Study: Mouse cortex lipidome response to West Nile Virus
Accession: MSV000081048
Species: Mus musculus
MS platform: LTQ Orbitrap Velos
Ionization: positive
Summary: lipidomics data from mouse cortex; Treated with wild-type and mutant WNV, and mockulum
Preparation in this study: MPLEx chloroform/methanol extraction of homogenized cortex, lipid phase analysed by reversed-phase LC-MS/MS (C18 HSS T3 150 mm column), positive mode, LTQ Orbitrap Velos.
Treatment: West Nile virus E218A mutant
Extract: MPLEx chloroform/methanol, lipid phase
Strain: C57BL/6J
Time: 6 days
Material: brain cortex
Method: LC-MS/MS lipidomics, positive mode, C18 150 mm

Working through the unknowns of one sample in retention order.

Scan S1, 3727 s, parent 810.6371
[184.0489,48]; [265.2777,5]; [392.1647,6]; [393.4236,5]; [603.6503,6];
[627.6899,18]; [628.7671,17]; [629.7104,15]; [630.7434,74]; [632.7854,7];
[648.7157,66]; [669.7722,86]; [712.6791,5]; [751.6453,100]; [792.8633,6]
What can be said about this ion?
Tentative composition C47H89NO7P+. A better scan would help confirm this.

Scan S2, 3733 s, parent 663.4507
[439.2026,14] [C26H32O4P+]; [495.2646,100] [C30H40O4P+]; [551.3276,65] [C34H48O4P+]; [607.3900,17] [C38H56O4P+ (C4H8 lost)]
What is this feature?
[M+H]+ of C42H63O4P, probably Tris(2,4-di-tert-butylphenyl)phosphate, CC(C)(C)c1ccc(OP(=O)(Oc2ccc(C(C)(C)C)cc2C(C)(C)C)Oc2ccc(C(C)(C)C)cc2C(C)(C)C)c(C(C)(C)C)c1. Likely class: Organic phosphoric acids and derivatives. Estimated probability 0.80.
Possible structures for C42H63O4P [M+H]+ (probability): Tris(2,4-di-tert-butylphenyl)phosphate, CC(C)(C)c1ccc(OP(=O)(Oc2ccc(C(C)(C)C)cc2C(C)(C)C)Oc2ccc(C(C)(C)C)cc2C(C)(C)C)c(C(C)(C)C)c1, p=80% | tris(3,5-ditert-butylphenyl) phosphate, CC(C)(C)c1cc(OP(=O)(Oc2cc(C(C)(C)C)cc(C(C)(C)C)c2)Oc2cc(C(C)(C)C)cc(C(C)(C)C)c2)cc(C(C)(C)C)c1, p=4% | not listed, p=16%

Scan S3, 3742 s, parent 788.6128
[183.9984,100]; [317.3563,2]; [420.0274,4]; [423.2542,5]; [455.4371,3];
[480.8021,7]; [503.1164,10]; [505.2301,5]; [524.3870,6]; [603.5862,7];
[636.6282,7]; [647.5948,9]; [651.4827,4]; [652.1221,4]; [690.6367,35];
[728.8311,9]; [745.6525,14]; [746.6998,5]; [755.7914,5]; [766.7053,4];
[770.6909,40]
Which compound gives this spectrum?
Tentative composition C44H87NO8P+.

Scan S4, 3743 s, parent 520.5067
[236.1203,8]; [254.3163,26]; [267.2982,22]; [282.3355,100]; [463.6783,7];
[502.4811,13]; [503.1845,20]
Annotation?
Tentative composition C34H66NO2+. Some main peaks are unassigned, so the spectrum may be mixed.

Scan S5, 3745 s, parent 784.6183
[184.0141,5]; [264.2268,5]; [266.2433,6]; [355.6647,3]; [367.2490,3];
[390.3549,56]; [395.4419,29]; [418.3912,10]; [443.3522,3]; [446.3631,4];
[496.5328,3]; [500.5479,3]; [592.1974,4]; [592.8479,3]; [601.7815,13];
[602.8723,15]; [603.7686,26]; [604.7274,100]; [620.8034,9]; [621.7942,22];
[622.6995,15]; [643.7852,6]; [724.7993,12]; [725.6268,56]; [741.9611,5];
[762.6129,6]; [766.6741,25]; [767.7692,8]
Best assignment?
Tentative composition C45H87NO7P+. Some main peaks are unassigned, so the spectrum may be mixed.

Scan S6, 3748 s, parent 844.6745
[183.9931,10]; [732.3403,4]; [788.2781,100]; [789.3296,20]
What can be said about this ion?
Tentative composition C48H95NO8P+. A better scan would help confirm this. Some main peaks are unassigned, so the spectrum may be mixed.

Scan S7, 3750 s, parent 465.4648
[373.4438,4]; [391.4415,15]; [411.4551,100] [C28H59O+ (C3H2O lost)]; [412.0630,5]
Which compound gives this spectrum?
Tentative composition C31H61O2+. Another ion of the same compound would help confirm this. Estimated probability 0.62.

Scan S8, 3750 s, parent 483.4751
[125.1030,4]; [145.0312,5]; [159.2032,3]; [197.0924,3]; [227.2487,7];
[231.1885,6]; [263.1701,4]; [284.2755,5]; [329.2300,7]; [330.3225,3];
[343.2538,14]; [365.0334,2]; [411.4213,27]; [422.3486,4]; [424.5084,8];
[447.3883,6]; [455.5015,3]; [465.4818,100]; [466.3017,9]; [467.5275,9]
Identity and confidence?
Tentative composition C31H63O3+. A better scan would help confirm this.

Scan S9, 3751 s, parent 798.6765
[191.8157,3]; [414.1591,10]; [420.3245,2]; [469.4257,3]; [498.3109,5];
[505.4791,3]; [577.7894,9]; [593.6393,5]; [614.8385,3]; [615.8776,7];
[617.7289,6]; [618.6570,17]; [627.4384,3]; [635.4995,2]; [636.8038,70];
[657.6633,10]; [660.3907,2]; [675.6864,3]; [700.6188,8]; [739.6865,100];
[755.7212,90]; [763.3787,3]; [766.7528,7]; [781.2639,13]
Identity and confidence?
Ion formula C47H92NO8+; adduct and structure open. A better scan would help confirm this.

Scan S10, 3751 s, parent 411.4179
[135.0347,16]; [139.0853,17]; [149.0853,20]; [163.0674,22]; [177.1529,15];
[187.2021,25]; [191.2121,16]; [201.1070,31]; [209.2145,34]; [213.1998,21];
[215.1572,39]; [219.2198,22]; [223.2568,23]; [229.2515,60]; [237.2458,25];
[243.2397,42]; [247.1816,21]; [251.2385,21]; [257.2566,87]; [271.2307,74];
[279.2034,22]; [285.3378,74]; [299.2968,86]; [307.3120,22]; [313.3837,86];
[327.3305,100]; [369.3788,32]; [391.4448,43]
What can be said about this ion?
Tentative composition C27H55O2+. A better scan would help confirm this. Some main peaks are unassigned, so the spectrum may be mixed.

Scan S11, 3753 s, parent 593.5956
[309.3261,29] [C20H41N2+]; [310.3099,100] [C20H40NO+]; [327.3365,45] [C20H43N2O+]
What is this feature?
Likely CCCCCCCCCCCCCCCCCC(=O)NCCNC(=O)CCCCCCCCCCCCCCCCC or a close isomer (C38H76N2O2, [M+H]+). Likely class: Fatty Acyls. Estimated probability 0.75.
Possible structures for C38H76N2O2 [M+H]+ (probability): CCCCCCCCCCCCCCCCCC(=O)NCCNC(=O)CCCCCCCCCCCCCCCCC, p=75% | not listed, p=25%

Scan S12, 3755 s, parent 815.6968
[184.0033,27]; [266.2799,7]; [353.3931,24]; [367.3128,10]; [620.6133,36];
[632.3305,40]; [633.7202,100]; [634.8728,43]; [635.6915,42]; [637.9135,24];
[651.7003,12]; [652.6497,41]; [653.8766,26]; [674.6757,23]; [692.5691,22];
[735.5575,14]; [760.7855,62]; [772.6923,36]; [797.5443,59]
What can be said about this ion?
Tentative composition C47H96N2O6P+.

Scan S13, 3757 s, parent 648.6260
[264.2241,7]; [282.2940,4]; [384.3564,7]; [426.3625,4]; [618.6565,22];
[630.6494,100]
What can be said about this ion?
Ion formula C42H82NO3+; adduct and structure open. A better scan would help confirm this. Some main peaks are unassigned, so the spectrum may be mixed.

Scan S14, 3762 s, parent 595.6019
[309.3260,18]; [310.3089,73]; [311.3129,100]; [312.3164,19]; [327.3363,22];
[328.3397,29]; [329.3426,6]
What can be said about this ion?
Tentative composition C38H77N2O2+. The selected precursor is its M+2 isotope peak.

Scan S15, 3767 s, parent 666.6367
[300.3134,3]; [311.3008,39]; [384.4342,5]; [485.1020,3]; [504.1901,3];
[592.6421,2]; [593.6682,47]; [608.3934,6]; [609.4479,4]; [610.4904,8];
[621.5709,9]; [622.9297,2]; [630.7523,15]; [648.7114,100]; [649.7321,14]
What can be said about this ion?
Tentative composition C42H84NO4+. Some main peaks are unassigned, so the spectrum may be mixed.
